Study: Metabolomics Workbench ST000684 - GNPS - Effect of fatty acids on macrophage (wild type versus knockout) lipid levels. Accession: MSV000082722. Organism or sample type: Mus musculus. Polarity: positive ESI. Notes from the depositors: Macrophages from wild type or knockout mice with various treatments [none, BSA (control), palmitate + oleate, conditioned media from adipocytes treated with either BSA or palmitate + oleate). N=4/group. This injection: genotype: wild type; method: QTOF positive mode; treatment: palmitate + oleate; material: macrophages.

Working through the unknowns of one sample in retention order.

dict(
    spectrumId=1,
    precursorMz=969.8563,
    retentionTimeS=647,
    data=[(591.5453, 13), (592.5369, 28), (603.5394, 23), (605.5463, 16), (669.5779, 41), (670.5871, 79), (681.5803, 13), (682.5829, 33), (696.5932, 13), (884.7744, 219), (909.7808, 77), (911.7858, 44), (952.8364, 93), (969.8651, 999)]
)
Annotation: Best ion formula, uncertain: C61H113N2O6+. This ion alone may not settle the call.
Peaks: 969.8651 = C61H113N2O6+ precursor; 952.8364 = C61H110NO6+ (loss of NH3); 911.7858 = C57H103N2O6+ (loss of C4H10); 909.7808 = C58H103NO6+•; 696.5932 = C45H78NO4+; 669.5779 = C39H77N2O6+; 605.5463 = C34H73N2O6+; 591.5453 = C37H71N2O3+

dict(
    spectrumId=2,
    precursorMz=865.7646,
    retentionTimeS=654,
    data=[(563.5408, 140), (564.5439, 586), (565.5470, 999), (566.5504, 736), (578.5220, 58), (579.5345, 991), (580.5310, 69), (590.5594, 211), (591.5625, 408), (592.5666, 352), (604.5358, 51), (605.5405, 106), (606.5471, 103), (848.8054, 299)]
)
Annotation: The ion is C55H102NaO5+. This ion alone may not settle the call. Some main peaks are unassigned, so the spectrum may be mixed.

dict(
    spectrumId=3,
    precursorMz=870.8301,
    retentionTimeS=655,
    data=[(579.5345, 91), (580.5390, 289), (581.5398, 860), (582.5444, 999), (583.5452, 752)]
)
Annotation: Best ion formula, uncertain: C57H108NO4+. This ion alone may not settle the call.
Peaks: 583.5452 = C40H71O2+; 582.5444 = C36H72NO4+; 579.5345 = C37H71O4+

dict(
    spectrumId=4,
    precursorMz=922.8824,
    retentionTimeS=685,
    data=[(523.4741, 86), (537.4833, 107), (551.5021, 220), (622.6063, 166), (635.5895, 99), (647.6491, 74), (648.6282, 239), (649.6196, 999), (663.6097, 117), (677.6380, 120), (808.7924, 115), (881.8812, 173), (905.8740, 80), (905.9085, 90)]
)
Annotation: The ion is C58H116NO6+.

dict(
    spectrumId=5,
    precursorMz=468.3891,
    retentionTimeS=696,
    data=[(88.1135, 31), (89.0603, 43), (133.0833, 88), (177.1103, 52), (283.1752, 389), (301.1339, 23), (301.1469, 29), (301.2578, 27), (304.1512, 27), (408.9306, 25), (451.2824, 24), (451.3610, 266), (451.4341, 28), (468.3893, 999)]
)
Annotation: Best ion formula, uncertain: C24H54NO7+. The call may need more than this one scan.
Peaks: 468.3893 = C24H54NO7+ precursor; 451.3610 = C24H51O7+ (loss of NH3); 283.1752 = C12H27O7+ (loss of C12H27N)

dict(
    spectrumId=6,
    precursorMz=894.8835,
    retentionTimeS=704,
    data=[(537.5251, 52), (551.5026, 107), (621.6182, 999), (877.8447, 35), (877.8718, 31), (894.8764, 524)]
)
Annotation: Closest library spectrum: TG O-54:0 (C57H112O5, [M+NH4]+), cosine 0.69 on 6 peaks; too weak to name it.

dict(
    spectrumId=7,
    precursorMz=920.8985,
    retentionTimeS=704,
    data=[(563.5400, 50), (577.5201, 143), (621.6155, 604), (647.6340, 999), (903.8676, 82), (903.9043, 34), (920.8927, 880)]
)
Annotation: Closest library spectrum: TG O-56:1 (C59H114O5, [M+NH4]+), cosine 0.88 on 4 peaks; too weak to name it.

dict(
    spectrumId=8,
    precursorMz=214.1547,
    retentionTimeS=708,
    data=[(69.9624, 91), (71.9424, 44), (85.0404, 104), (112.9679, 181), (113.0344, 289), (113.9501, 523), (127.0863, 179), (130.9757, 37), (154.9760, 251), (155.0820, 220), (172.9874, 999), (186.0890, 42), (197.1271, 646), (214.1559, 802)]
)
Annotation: Best ion formula, uncertain: C10H20N3O2+. The call may need more than this one scan.

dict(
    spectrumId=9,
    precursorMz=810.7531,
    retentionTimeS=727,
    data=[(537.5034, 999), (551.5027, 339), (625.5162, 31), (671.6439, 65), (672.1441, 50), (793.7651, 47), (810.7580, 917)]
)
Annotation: Best ion formula, uncertain: C50H100NO6+.
